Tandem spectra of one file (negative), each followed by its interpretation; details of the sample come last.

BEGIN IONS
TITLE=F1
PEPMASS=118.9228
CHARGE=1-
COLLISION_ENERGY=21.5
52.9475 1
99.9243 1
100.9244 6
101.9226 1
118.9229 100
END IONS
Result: Likely inorganic or metal-containing ion. Estimated probability 0.80. Observed at 6.7 min.

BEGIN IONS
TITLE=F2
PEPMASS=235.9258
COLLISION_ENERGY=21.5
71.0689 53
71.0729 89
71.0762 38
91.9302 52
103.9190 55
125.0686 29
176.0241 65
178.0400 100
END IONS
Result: Likely inorganic or metal-containing ion. This scan alone may not settle the call. Estimated probability 0.78. Observed at 6.6 min.

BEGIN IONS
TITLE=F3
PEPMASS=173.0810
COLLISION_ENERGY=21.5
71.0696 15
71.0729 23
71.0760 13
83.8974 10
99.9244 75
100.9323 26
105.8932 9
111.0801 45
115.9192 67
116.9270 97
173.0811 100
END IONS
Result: Likely inorganic or metal-containing ion. Estimated probability 0.80. Observed at 6.7 min.

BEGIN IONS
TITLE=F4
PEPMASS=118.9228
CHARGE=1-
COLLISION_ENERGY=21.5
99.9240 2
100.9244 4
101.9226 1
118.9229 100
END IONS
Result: Likely inorganic or metal-containing ion. Estimated probability 0.80. Observed at 6.6 min.

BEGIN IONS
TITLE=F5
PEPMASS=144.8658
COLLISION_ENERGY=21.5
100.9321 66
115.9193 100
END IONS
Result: Likely inorganic or metal-containing ion. Estimated probability 0.80. The spectrum may be mixed. Observed at 6.7 min.

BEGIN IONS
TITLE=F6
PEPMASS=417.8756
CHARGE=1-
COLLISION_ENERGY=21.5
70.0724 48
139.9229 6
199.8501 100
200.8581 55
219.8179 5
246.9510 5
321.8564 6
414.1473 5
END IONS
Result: Likely inorganic or metal-containing ion. Estimated probability 0.65. Observed at 6.7 min.

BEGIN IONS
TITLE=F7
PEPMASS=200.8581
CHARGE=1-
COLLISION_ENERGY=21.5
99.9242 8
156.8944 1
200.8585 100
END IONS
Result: Likely inorganic or metal-containing ion. This scan alone may not settle the call. Estimated probability 0.78. Observed at 6.6 min.

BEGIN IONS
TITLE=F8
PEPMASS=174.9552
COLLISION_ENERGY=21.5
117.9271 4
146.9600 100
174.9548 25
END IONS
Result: Likely inorganic or metal-containing ion. Estimated probability 0.80. Observed at 6.7 min.

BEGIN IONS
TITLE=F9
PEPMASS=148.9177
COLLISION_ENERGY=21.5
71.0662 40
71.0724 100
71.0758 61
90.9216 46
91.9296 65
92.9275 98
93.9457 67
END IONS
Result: Likely inorganic or metal-containing ion. Estimated probability 0.80. Observed at 6.6 min.

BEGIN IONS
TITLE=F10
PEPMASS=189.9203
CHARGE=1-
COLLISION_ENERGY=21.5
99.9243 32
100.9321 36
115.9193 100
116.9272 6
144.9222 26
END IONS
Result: Likely inorganic or metal-containing ion. Estimated probability 0.80. Observed at 6.7 min.

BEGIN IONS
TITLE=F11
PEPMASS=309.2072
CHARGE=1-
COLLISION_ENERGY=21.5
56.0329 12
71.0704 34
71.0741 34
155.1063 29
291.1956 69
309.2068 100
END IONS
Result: Composition C18H29O4-; not identified further. Observed at 6.6 min.

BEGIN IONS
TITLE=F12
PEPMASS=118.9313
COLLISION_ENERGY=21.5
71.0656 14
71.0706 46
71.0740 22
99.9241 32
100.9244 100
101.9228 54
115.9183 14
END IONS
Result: Likely inorganic or metal-containing ion. Estimated probability 0.80. The spectrum may be mixed. Observed at 6.7 min.

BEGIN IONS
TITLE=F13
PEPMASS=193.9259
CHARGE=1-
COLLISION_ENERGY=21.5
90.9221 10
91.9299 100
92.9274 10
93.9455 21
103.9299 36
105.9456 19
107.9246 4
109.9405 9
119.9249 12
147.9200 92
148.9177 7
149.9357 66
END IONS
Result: Likely inorganic or metal-containing ion. Estimated probability 0.80. Observed at 6.6 min.

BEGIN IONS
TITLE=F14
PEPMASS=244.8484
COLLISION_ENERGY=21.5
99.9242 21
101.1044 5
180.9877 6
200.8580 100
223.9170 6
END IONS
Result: Likely inorganic or metal-containing ion. This scan alone may not settle the call. Estimated probability 0.78. Observed at 6.7 min.

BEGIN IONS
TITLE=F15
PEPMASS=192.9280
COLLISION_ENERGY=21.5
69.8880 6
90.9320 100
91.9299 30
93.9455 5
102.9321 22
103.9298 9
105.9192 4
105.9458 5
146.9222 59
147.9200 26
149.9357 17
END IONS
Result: Likely inorganic or metal-containing ion. Estimated probability 0.80. Observed at 6.6 min.

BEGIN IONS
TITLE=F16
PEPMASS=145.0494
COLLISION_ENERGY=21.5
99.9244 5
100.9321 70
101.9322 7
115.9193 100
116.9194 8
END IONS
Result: Likely inorganic or metal-containing ion. Estimated probability 0.80. The spectrum may be mixed. Observed at 6.7 min.

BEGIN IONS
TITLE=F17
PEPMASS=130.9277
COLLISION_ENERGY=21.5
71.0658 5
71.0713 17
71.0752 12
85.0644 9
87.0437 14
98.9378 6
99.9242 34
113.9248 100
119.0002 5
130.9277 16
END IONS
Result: Likely inorganic or metal-containing ion. Estimated probability 0.80. Observed at 6.6 min.

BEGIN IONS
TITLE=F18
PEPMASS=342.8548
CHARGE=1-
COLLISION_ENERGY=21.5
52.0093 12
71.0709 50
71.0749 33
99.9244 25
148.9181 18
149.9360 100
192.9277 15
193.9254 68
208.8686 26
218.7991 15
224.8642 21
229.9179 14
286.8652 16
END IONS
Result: Likely inorganic or metal-containing ion. Estimated probability 0.65. Observed at 6.7 min.

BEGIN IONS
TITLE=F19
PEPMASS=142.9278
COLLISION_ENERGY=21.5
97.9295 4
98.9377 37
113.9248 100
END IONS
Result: Likely inorganic or metal-containing ion. This scan alone may not settle the call. Estimated probability 0.78. Observed at 6.6 min.

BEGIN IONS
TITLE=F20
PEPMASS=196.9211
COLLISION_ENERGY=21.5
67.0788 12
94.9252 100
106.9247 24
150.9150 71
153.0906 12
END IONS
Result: Likely inorganic or metal-containing ion. This scan alone may not settle the call. Estimated probability 0.78. Observed at 6.7 min.

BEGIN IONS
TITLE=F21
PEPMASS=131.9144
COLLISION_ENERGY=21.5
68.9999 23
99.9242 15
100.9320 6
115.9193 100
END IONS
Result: Likely inorganic or metal-containing ion. This scan alone may not settle the call. Estimated probability 0.78. Observed at 6.6 min.

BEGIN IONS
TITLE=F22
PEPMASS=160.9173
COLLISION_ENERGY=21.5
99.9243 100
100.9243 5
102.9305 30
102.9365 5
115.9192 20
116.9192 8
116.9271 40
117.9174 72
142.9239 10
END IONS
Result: Likely inorganic or metal-containing ion. Estimated probability 0.80. The spectrum may be mixed. Observed at 6.7 min.

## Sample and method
Source: Solanum lycopersicum
MS platform: Thermo Q Exactive Plus Orbitrap
Extract: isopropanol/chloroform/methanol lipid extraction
Strain: Moneymaker
Method: C30 reversed phase, negative mode
Treatment: control (no waterlogging)
Material: roots
Run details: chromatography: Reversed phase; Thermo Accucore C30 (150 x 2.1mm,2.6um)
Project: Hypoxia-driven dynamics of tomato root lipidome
